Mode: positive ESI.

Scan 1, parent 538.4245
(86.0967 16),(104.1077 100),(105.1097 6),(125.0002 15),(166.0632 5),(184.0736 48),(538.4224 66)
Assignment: Likely formula C28H60NO6P ([M+H]+, ion C28H61NO6P+). Likely class: Glycerophospholipids. Estimated probability 0.87. RT = 15.9 min.
Peak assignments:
- 538.4224 precursor
- 184.0736 C5H15NO4P+
- 166.0632 C5H13NO3P+
- 125.0002 C2H6O4P+
- 104.1077 C5H14NO+
- 86.0967 C5H12N+

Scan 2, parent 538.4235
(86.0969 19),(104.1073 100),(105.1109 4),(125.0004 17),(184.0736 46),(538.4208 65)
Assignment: Formula candidates: C28H61NO6P+ 0.60. If right, neutral C28H60NO6P, [M+H]+. If C28H61NO6P+: main product ions: 184.0736 C5H15NO4P+, 125.0004 C2H6O4P+, 104.1073 C5H14NO+, 86.0969 C5H12N+. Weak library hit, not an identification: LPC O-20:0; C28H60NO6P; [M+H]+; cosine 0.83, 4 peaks. RT = 15.9 min

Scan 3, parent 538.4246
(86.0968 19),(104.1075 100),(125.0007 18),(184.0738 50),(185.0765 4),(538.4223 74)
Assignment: Likely formula C28H60NO6P ([M+H]+, ion C28H61NO6P+). Likely class: Glycerophospholipids. Estimated probability 0.87. RT = 16.0 min.
Peak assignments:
- 538.4223 precursor
- 184.0738 C5H15NO4P+
- 125.0007 C2H6O4P+
- 104.1075 C5H14NO+
- 86.0968 C5H12N+

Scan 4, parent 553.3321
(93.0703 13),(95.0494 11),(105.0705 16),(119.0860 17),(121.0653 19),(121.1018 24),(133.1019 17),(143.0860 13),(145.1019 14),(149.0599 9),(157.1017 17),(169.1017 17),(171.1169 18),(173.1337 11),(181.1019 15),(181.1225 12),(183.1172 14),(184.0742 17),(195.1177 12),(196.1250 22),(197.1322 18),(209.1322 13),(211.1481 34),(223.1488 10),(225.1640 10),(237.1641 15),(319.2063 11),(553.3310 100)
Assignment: Small ions: 173.1337 C13H17+, 171.1169 C13H15+, 169.1017 C13H13+, 157.1017 C12H13+, 145.1019 C11H13+, 143.0860 C11H11+, 133.1019 C10H13+, 121.1018 C9H13+, 121.0653 C8H9O+, 119.0860 C9H11+, 105.0705 C8H9+, 95.0494 C6H7O+, 93.0703 C7H9+. No confident formula. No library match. RT = 16.0 min

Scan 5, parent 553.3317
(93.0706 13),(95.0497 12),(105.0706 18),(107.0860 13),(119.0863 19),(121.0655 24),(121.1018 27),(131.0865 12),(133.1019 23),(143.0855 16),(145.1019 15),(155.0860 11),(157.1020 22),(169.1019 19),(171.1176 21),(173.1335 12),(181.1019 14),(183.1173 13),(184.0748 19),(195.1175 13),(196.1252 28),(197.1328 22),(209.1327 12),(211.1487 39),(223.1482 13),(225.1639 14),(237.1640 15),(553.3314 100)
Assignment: Small ions: 173.1335 C13H17+, 171.1176 C13H15+, 169.1019 C13H13+, 157.1020 C12H13+, 155.0860 C12H11+, 145.1019 C11H13+, 143.0855 C11H11+, 133.1019 C10H13+, 131.0865 C10H11+, 121.1018 C9H13+, 121.0655 C8H9O+, 119.0863 C9H11+, 107.0860 C8H11+, 105.0706 C8H9+, 95.0497 C6H7O+, 93.0706 C7H9+. No confident formula. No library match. RT = 16.0 min

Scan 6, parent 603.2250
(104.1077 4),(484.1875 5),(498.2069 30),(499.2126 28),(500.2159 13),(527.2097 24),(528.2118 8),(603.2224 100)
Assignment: Ion formula probably C35H31N4O6+. Estimated probability 0.57. RT = 16.0 min.
Peak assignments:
- 603.2224 precursor
- 527.2097 C33H27N4O3+
- 498.2069 C34H28NO3+
- 484.1875 C28H26N3O5+
- 104.1077 C5H14NO+
Chance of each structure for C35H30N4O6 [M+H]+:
- 0.46 C=CC1=C(C)C2=NC1=CC1=C(C)C3=C(O)C(O)(C(=O)OC)C(=C4N=C(C=c5[nH]c(c(C=C)c5C)=C2)C(C)=C4C=CC(=O)O)C3=N1
- 0.54 something else

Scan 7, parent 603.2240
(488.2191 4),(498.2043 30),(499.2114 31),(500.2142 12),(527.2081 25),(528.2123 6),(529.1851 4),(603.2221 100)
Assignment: Ion formula probably C35H31N4O6+. RT = 16.1 min

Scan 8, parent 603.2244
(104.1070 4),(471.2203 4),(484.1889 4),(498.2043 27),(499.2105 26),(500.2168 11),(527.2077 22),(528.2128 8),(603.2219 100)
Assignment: Ion formula probably C35H31N4O6+. Estimated probability 0.57. RT = 16.1 min.
Peak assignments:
- 603.2219 precursor
- 527.2077 C33H27N4O3+
- 498.2043 C29H28N3O5+
- 484.1889 C28H26N3O5+
- 471.2203 C31H27N4O+
- 104.1070 C5H14NO+
Chance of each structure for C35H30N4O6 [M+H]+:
- 0.46 C=CC1=C(C)C2=NC1=CC1=C(C)C3=C(O)C(O)(C(=O)OC)C(=C4N=C(C=c5[nH]c(c(C=C)c5C)=C2)C(C)=C4C=CC(=O)O)C3=N1
- 0.54 something else

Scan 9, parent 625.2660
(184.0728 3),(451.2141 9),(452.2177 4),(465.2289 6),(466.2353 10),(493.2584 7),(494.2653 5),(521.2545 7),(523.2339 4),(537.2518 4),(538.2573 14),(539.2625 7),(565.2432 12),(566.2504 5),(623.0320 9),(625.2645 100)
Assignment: Formula candidates: C34H41O11+ 0.40. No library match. RT = 16.1 min

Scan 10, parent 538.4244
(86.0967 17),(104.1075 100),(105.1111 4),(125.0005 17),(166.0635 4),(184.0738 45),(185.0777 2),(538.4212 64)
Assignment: Likely formula C28H60NO6P ([M+H]+, ion C28H61NO6P+). Likely class: Glycerophospholipids. Estimated probability 0.87. RT = 16.2 min.
Peak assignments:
- 538.4212 precursor
- 184.0738 C5H15NO4P+
- 166.0635 C5H13NO3P+
- 125.0005 C2H6O4P+
- 104.1075 C5H14NO+
- 86.0967 C5H12N+

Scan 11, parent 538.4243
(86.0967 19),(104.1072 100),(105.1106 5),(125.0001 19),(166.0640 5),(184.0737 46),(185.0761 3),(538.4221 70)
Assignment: Likely formula C28H60NO6P ([M+H]+, ion C28H61NO6P+). Likely class: Glycerophospholipids. Estimated probability 0.87. RT = 16.2 min.
Peak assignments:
- 538.4221 precursor
- 184.0737 C5H15NO4P+
- 166.0640 C5H13NO3P+
- 125.0001 C2H6O4P+
- 104.1072 C5H14NO+
- 86.0967 C5H12N+

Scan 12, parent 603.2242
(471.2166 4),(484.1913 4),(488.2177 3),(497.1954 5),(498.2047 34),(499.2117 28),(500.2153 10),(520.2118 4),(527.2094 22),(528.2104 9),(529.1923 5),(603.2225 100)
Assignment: Ion formula probably C35H31N4O6+. Estimated probability 0.57. RT = 16.3 min.
Peak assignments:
- 603.2225 precursor
- 529.1923 C34H27NO5+•
- 527.2094 C33H27N4O3+
- 520.2118 C33H30NO5+
- 498.2047 C29H28N3O5+
- 484.1913 C33H26NO3+
Chance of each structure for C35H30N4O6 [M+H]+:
- 0.46 C=CC1=C(C)C2=NC1=CC1=C(C)C3=C(O)C(O)(C(=O)OC)C(=C4N=C(C=c5[nH]c(c(C=C)c5C)=C2)C(C)=C4C=CC(=O)O)C3=N1
- 0.54 something else

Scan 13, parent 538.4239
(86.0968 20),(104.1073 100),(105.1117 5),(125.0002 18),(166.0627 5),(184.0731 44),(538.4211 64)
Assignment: Likely formula C28H60NO6P ([M+H]+, ion C28H61NO6P+). Likely class: Glycerophospholipids. Estimated probability 0.87. RT = 16.4 min.
Peak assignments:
- 538.4211 precursor
- 184.0731 C5H15NO4P+
- 166.0627 C5H13NO3P+
- 125.0002 C2H6O4P+
- 104.1073 C5H14NO+
- 86.0968 C5H12N+

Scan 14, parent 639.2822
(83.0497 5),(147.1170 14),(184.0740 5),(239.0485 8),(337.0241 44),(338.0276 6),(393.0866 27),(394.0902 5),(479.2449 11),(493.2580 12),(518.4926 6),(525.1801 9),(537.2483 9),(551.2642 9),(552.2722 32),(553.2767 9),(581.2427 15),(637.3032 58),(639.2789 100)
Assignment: Small ions: 147.1170 C11H15+, 83.0497 C5H7O+. No confident formula. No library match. RT = 16.5 min

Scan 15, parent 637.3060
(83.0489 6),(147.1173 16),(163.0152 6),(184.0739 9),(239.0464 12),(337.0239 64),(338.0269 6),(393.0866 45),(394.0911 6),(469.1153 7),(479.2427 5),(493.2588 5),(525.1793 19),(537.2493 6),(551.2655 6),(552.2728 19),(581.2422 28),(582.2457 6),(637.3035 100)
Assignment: Ion formula probably C33H51O8P2+. Estimated probability 0.58. RT = 16.5 min.
Peak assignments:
- 637.3035 precursor
- 581.2422 C29H43O8P2+
- 525.1793 C25H35O8P2+
- 393.0866 C15H23O8P2+
- 337.0239 C11H15O8P2+
- 239.0464 C11H12O4P+
- 184.0739 C9H12O4+•
- 163.0152 C5H8O4P+
- 147.1173 C11H15+
- 83.0489 C5H7O+
Chance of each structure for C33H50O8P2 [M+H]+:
- 0.47 CC(C)(C)c1ccc(OP2(=O)OCC3(CO2)COP(=O)(Oc2ccc(C(C)(C)C)cc2C(C)(C)C)OC3)c(C(C)(C)C)c1
- 0.53 something else

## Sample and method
Sample origin: Orbicella faveolata
MS platform: impact II
Preparation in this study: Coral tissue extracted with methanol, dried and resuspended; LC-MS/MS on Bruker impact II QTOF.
Run details: setting: Sand; time: Winter; material: coral tissue extract; treatment: amoxicillin; health: healthy (SCTLD absent)
Data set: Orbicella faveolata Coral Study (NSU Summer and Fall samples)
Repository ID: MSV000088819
